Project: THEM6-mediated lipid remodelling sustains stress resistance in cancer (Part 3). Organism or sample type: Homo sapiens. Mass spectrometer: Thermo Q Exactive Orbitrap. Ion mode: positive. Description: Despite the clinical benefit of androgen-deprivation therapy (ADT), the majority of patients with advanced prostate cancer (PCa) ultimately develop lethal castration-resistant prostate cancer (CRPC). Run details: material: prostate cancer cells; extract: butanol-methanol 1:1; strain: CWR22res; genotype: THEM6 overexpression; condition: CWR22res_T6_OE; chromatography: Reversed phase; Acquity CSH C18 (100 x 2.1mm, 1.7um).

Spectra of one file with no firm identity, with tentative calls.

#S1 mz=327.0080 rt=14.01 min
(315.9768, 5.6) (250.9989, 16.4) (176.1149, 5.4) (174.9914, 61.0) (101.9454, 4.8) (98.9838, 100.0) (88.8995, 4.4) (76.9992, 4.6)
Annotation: Best ion formula, uncertain: C9H19Cl3O4P+.
Possible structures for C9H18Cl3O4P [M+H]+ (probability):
  Tris(2-chloropropyl) phosphate, CC(Cl)COP(=O)(OCC(C)Cl)OCC(C)Cl, p=39%
  Tris(1-chloro-2-propyl)phosphate, CC(CCl)OP(=O)(OC(C)CCl)OC(C)CCl, p=17%
  bis(1-chloropropan-2-yl) 2-chloropropyl phosphate, CC(Cl)COP(=O)(OC(C)CCl)OC(C)CCl, p=6%
  1-chloropropan-2-yl bis(2-chloropropyl) phosphate, CC(Cl)COP(=O)(OCC(C)Cl)OC(C)CCl, p=4%
  Tris(3-chloropropyl) phosphate, O=P(OCCCCl)(OCCCCl)OCCCCl, p=4%
  not listed, p=30%

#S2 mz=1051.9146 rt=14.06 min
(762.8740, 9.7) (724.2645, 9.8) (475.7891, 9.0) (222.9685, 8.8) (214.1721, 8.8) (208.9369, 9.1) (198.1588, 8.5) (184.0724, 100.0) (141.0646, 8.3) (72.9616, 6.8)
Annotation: Best ion formula, uncertain: C63H124N2O7P+.
Fragment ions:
  m/z 184.0724 C5H15NO4P+
  m/z 141.0646 C6H9N2O2+

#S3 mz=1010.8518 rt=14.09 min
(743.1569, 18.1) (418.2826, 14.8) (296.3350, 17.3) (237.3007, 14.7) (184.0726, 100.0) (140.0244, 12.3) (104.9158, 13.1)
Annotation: Best ion formula, uncertain: C60H117NO8P+.
Fragment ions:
  m/z 184.0726 C5H15NO4P+

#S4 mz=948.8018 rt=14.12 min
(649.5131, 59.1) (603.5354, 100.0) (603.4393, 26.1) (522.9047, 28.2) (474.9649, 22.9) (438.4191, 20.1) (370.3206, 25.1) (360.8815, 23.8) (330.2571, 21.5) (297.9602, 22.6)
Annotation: The ion is C61H106NO6+.

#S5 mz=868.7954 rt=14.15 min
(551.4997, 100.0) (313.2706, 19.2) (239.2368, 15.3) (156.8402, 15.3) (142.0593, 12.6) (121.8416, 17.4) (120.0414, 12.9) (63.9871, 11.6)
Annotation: Best ion formula, uncertain: C53H106NO7+.
Possible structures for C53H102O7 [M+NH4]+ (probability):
  CCCCCCCCCCCCCCCC(=O)OCC(CO)OC(=O)CCCCCCCCCCC(CCCCCC)OC(=O)CCCCCCCCCCCCCCC, p=17%
  CCCCCCCCCCCCCCCC(=O)OCC(CO)(COC(=O)CCCCCCCCCCCCCCC)COC(=O)CCCCCCCCCCCCCCC, p=4%
  not listed, p=79%
Fragment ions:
  m/z 551.4997 C35H67O4+
  m/z 239.2368 C16H31O+

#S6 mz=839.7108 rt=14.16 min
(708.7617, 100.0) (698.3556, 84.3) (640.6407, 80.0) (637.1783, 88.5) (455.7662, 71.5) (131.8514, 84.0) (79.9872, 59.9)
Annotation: The ion is C52H96NaO6+. Another ion of the same compound would help confirm this. Some main peaks are unassigned, so the spectrum may be mixed.

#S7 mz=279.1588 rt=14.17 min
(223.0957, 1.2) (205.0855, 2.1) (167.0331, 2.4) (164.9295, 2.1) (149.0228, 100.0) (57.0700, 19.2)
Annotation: Tentatively Dibutyl phthalate, CCCCOC(=O)c1ccccc1C(=O)OCCCC or a related isomer (C16H22O4, [M+H]+). Class: Benzene and substituted derivatives.
Possible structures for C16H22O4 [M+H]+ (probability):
  Dibutyl phthalate, CCCCOC(=O)c1ccccc1C(=O)OCCCC, p=55%
  Diisobutyl phthalate, CC(C)COC(=O)c1ccccc1C(=O)OCC(C)C, p=11%
  not listed, p=34%
Fragment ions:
  m/z 149.0228 C8H5O3+
  m/z 57.0700 C4H9+

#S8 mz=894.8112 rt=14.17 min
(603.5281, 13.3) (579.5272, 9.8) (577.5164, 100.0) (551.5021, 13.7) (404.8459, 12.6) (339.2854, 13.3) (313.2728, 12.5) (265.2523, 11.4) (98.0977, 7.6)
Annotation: Best ion formula, uncertain: C55H108NO7+.
Fragment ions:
  m/z 577.5164 C37H69O4+
  m/z 551.5021 C35H67O4+
  m/z 313.2728 C19H37O3+
  m/z 265.2523 C18H33O+

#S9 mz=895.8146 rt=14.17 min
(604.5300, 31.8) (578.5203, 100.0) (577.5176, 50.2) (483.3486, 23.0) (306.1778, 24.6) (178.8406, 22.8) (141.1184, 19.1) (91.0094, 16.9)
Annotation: The ion is C55H108NO7+. The selected precursor is its M+1 isotope peak.

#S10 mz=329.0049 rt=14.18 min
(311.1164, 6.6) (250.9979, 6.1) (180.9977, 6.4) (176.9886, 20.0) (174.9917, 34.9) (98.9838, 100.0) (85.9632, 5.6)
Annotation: Best ion formula, uncertain: C9H19Cl3O4P+. The selected precursor is its M+2 isotope peak.

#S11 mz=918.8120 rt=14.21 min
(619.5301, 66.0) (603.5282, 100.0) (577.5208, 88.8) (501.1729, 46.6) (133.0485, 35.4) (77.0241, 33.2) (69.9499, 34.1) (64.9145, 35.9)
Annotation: Best ion formula, uncertain: C57H108NO7+.

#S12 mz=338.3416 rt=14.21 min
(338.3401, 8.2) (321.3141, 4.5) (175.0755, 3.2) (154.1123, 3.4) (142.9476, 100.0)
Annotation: Best ion formula, uncertain: C22H44NO+. Some main peaks are unassigned, so the spectrum may be mixed.

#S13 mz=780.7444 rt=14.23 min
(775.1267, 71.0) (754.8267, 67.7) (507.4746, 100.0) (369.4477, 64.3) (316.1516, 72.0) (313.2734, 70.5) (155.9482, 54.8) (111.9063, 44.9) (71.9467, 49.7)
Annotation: Best ion formula, uncertain: C49H98NO5+.

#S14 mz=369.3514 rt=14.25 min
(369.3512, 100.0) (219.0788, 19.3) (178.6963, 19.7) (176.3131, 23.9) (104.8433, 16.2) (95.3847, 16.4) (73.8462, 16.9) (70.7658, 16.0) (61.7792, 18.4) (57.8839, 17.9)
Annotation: The ion is C27H45+. This scan alone may not settle the call. Some main peaks are unassigned, so the spectrum may be mixed.

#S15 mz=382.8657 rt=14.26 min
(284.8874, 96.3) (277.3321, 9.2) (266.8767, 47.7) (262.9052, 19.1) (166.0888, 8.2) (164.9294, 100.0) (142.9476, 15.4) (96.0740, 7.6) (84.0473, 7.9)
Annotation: Likely inorganic or metal-containing ion.

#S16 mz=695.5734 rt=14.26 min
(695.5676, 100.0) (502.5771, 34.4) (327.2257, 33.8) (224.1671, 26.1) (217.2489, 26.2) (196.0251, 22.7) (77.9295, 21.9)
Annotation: Best ion formula, uncertain: C47H76NaO2+. Another ion of the same compound would help confirm this. Some main peaks are unassigned, so the spectrum may be mixed.

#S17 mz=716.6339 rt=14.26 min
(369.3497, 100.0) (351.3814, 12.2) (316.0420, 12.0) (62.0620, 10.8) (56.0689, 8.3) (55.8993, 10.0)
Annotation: Best ion formula, uncertain: C49H82NO2+. Class: Steroids and steroid derivatives.
Fragment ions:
  m/z 369.3497 C27H45+

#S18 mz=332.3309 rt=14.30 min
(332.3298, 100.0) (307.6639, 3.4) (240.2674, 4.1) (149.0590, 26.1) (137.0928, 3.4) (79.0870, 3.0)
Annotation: Best ion formula, uncertain: C23H42N+.

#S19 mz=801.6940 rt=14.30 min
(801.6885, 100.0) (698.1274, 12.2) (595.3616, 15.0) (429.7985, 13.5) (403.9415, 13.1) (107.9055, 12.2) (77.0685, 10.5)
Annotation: The ion is C49H94NaO6+. Another ion of the same compound would help confirm this.

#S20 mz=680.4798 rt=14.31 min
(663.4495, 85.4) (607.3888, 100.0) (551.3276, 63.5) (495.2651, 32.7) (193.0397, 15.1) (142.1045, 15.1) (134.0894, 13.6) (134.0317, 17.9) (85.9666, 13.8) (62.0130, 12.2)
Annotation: Tentatively Tris(2,4-di-tert-butylphenyl)phosphate, CC(C)(C)c1ccc(OP(=O)(Oc2ccc(C(C)(C)C)cc2C(C)(C)C)Oc2ccc(C(C)(C)C)cc2C(C)(C)C)c(C(C)(C)C)c1 (C42H63O4P, [M+NH4]+). Class: Organic phosphoric acids and derivatives.
Possible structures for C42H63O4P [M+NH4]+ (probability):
  Tris(2,4-di-tert-butylphenyl)phosphate, CC(C)(C)c1ccc(OP(=O)(Oc2ccc(C(C)(C)C)cc2C(C)(C)C)Oc2ccc(C(C)(C)C)cc2C(C)(C)C)c(C(C)(C)C)c1, p=70%
  tris(3,5-ditert-butylphenyl) phosphate, CC(C)(C)c1cc(OP(=O)(Oc2cc(C(C)(C)C)cc(C(C)(C)C)c2)Oc2cc(C(C)(C)C)cc(C(C)(C)C)c2)cc(C(C)(C)C)c1, p=4%
  not listed, p=26%
Fragment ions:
  m/z 663.4495 C42H64O4P+ (loss of NH3)
  m/z 607.3888 C38H56O4P+ (loss of C4H11N)
  m/z 551.3276 C34H48O4P+
  m/z 495.2651 C30H40O4P+

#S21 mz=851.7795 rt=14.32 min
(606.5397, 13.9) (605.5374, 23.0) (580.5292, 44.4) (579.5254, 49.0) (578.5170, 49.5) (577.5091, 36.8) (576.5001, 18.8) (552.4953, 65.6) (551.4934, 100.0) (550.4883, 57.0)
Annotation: The ion is C52H103N2O6+. Another ion of the same compound would help confirm this.

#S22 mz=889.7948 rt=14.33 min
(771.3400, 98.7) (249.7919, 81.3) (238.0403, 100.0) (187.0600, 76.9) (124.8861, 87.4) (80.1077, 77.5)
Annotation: The ion is C55H105N2O6+. Another ion of the same compound would help confirm this. Some main peaks are unassigned, so the spectrum may be mixed.

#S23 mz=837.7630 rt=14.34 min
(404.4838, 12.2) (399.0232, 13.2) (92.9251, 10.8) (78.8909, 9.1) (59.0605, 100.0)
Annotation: Best ion formula, uncertain: C51H101N2O6+. Another ion of the same compound would help confirm this.
Fragment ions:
  m/z 59.0605 C2H7N2+

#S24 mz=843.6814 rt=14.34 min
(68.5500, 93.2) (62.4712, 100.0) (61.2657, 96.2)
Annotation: Best ion formula, uncertain: C51H96KO6+. Another ion of the same compound would help confirm this. Some main peaks are unassigned, so the spectrum may be mixed.

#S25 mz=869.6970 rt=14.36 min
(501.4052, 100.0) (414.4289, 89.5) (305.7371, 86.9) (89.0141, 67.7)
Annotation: Best ion formula, uncertain: C53H98KO6+. Another ion of the same compound would help confirm this. Some main peaks are unassigned, so the spectrum may be mixed.

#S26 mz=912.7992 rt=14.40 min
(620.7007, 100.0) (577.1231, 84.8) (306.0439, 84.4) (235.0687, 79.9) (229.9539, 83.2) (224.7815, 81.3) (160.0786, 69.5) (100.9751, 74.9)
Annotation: Best ion formula, uncertain: C58H106NO6+. Some main peaks are unassigned, so the spectrum may be mixed.

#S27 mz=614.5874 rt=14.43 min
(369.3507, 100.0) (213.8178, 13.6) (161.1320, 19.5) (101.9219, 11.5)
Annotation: Tentatively Cholesteryl Myristate, CCCCCCCCCCCCCC(=O)OC1CCC2(C)C(=CCC3C2CCC2(C)C(C(C)CCCC(C)C)CCC32)C1 or a related isomer (C41H72O2, [M+NH4]+). Class: Steroids and steroid derivatives.
Possible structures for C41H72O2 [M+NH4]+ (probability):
  Cholesteryl Myristate, CCCCCCCCCCCCCC(=O)OC1CCC2(C)C(=CCC3C2CCC2(C)C(C(C)CCCC(C)C)CCC32)C1, p=58%
  CCCCCCCCCCCCCC(=O)OC1CCC2(C)C(=CCC3C2CCC2(C)C(CCCCCCCC)CCC32)C1, p=10%
  CCCCCCCCCCCC(=O)OC1CCC2(C)C(=CCC3C2CCC2(C)C(C(C)CCC(CC)C(C)C)CCC32)C1, p=9%
  CCCCCCCCCCCCC(=O)OC1CCC2(C)C(=CCC3C2CCC2(C)C(C(C)CCC(C)C(C)C)CCC32)C1, p=7%
  not listed, p=16%
Fragment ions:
  m/z 369.3507 C27H45+
  m/z 161.1320 C12H17+

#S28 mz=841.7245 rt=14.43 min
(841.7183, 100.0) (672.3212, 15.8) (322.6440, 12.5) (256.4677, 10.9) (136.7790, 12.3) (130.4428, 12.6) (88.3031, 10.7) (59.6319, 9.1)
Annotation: The ion is C52H98NaO6+. Another ion of the same compound would help confirm this.

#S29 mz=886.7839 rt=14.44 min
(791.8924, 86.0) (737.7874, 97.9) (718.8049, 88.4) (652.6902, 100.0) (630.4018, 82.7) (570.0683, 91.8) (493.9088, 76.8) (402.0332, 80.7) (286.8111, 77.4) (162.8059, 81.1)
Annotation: Best ion formula, uncertain: C56H104NO6+. This scan alone may not settle the call. Some main peaks are unassigned, so the spectrum may be mixed.

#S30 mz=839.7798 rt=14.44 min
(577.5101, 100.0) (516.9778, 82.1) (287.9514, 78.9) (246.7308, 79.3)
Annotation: Best ion formula, uncertain: C51H103N2O6+. Another ion of the same compound would help confirm this. Some main peaks are unassigned, so the spectrum may be mixed.

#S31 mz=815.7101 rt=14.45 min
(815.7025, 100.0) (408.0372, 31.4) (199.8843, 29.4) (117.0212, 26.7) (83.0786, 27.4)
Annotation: The ion is C50H96NaO6+. Another ion of the same compound would help confirm this.

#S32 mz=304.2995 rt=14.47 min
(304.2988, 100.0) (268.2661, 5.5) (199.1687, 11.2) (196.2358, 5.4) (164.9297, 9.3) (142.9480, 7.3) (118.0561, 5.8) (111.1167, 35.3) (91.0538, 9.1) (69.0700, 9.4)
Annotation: Unknown.

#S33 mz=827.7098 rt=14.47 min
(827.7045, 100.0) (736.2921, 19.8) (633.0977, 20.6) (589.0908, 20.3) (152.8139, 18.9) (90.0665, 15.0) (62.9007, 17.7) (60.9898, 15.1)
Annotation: The ion is C51H96NaO6+. Another ion of the same compound would help confirm this.

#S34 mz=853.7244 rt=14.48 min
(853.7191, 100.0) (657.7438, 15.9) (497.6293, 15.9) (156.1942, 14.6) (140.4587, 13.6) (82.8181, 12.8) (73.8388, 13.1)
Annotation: The ion is C53H98NaO6+. Another ion of the same compound would help confirm this.
